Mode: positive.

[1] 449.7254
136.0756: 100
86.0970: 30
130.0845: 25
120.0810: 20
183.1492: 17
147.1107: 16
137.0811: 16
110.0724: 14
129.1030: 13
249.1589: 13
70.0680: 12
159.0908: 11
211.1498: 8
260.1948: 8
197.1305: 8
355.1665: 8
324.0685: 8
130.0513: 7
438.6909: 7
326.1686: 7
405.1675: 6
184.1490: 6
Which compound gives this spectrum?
Small ions: 129.1030 C6H13N2O+, 120.0810 C8H10N+, 86.0970 C5H12N+. Retention time: 3.5 min.

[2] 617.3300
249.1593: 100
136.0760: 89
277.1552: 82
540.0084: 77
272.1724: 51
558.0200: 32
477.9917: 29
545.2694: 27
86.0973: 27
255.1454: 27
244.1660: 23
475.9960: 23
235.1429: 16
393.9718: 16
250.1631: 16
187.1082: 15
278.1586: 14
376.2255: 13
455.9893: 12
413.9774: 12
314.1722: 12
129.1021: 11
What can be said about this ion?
Small ions: 86.0973 C5H12N+. Retention time: 3.2 min.

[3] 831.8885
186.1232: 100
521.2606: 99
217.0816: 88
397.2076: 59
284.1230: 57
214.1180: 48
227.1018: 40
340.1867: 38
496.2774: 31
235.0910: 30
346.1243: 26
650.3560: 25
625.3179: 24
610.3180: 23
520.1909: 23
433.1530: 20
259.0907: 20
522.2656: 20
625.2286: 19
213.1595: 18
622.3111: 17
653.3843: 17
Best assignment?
Not annotated. Retention time: 3.6 min.

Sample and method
Source: Mus musculus
Instrument: impact
Study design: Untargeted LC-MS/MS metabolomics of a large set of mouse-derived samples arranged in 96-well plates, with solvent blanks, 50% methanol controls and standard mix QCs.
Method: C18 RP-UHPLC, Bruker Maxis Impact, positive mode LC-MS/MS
